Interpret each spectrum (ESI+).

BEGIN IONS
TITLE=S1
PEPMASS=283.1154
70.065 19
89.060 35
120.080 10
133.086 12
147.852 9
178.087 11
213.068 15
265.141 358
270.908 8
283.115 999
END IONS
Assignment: Composition C12H20NaO6+; not identified further. A better scan would help confirm this. Elutes at 2.4 min.

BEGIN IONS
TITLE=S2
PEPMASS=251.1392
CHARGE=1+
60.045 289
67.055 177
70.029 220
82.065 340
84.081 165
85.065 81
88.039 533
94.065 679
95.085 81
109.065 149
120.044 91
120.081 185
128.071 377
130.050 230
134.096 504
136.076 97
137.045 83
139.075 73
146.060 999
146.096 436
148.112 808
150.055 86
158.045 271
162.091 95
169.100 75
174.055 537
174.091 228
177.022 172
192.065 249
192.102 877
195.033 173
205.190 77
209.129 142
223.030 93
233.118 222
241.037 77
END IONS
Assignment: Ion C13H19N2O3+, likely [M+H]+ of C13H18N2O3; structure open. Class: Carboxylic acids and derivatives. A better scan would help confirm this. Elutes at 2.5 min.
Peak assignments: 60.045 C2H6NO+; 67.055 C5H7+; 70.029 C3H4NO+; 82.065 C5H8N+; 84.081 C5H10N+; 85.065 C5H9O+; 88.039 C3H6NO2+; 94.065 C6H8N+; 95.085 C7H11+; 109.065 C7H9O+; 120.044 C7H6NO+; 120.081 C8H10N+; 128.071 C6H10NO2+; 130.050 C5H8NO3+; 134.096 C9H12N+; 136.076 C8H10NO+; 139.075 C8H11O2+; 146.060 C9H8NO+; 146.096 C10H12N+; 148.112 C10H14N+; 150.055 C8H8NO2+; 162.091 C10H12NO+ (C3H7NO2 lost); 174.055 C10H8NO2+ (C3H11NO lost); 174.091 C11H12NO+ (C2H7NO2 lost); 192.065 C10H10NO3+ (C3H9N lost); 192.102 C11H14NO2+ (C2H5NO lost); 209.129 C11H17N2O2+ (C2H2O lost)
Possible structures for C13H18N2O3 [M+H]+ (probability): 0.50 COC(=O)C(Cc1ccccc1)NC(=O)C(C)N; 0.50 none of these

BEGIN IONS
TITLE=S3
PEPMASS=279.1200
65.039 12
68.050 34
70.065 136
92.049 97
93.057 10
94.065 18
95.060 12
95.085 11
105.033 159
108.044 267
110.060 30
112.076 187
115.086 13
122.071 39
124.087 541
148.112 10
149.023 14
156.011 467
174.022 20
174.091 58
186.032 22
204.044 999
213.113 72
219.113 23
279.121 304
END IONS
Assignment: Fragments with one fitting formula: 124.087 C6H10N3+, 112.076 C6H10NO+, 108.044 C6H6NO+, 92.049 C6H6N+, 70.065 C4H8N+. Elutes at 2.4 min.

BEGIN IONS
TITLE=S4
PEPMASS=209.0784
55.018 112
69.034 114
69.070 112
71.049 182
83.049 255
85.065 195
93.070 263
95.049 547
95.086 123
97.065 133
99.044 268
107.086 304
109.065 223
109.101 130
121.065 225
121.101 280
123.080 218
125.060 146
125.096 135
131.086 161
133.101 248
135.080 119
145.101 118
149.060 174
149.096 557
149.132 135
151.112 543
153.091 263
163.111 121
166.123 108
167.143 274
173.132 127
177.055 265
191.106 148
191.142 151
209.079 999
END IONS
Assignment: Ion C9H14NaO4+, likely [M+Na]+ of C9H14O4; structure open. Another ion of the same compound would help confirm this. Elutes at 2.5 min.
Peak assignments: 55.018 C3H3O+; 69.034 C4H5O+; 69.070 C5H9+; 71.049 C4H7O+; 83.049 C5H7O+; 85.065 C5H9O+; 93.070 C7H9+; 95.049 C6H7O+; 95.086 C7H11+; 97.065 C6H9O+; 99.044 C5H7O2+; 107.086 C8H11+; 109.065 C7H9O+; 121.065 C8H9O+ (CH5NaO3 lost); 123.080 C8H11O+ (CH3NaO3 lost); 125.060 C7H9O2+ (C2H5NaO2 lost); 125.096 C8H13O+ (CHNaO3 lost); 135.080 C9H11O+ (H3NaO3 lost); 149.060 C9H9O2+ (H5NaO2 lost); 209.079 precursor

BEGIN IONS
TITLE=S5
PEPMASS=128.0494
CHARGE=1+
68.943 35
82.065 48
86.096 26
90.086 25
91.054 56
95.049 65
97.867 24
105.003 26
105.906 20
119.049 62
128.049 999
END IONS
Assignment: Composition C9H6N+; not identified further. Another ion of the same compound would help confirm this. Elutes at 2.4 min.

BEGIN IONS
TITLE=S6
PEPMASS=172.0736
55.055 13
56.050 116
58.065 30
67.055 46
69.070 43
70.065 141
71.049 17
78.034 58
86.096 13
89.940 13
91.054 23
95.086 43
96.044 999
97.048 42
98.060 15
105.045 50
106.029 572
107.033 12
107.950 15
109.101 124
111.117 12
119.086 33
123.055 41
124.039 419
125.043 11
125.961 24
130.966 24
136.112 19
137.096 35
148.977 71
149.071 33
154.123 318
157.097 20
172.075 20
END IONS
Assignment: Ion formula probably C9H11NNaO+. Another ion of the same compound would help confirm this. Elutes at 2.4 min.
Peak assignments: 56.050 C3H6N+; 67.055 C5H7+; 69.070 C5H9+; 70.065 C4H8N+; 78.034 C5H4N+ (C4H7NaO lost); 95.086 C7H11+ (C2NNaO lost); 96.044 C5H6NO+ (C4H5Na lost); 106.029 C6H4NO+ (C3H7Na lost); 172.075 precursor

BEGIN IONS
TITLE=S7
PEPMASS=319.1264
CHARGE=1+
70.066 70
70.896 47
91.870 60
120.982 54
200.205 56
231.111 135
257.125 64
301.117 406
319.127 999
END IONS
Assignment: Ion formula probably C14H20N2NaO5+. A better scan would help confirm this. Elutes at 2.5 min.
Peak assignments: 70.066 C4H8N+; 231.111 C11H16N2NaO2+ (C3H4O3 lost); 257.125 C13H18N2NaO2+ (CH2O3 lost); 301.117 C14H18N2NaO4+ (H2O lost); 319.127 precursor

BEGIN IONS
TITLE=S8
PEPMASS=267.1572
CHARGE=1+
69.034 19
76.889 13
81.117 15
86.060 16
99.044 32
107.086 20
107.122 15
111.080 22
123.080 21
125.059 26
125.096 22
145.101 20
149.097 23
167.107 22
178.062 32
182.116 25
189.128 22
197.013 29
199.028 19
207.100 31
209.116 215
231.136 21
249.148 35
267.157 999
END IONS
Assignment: Ion formula probably C13H24NaO4+. A better scan would help confirm this. Elutes at 2.5 min.

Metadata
Source given for the study: environmental samples
Acquired on: Q Exactive
Study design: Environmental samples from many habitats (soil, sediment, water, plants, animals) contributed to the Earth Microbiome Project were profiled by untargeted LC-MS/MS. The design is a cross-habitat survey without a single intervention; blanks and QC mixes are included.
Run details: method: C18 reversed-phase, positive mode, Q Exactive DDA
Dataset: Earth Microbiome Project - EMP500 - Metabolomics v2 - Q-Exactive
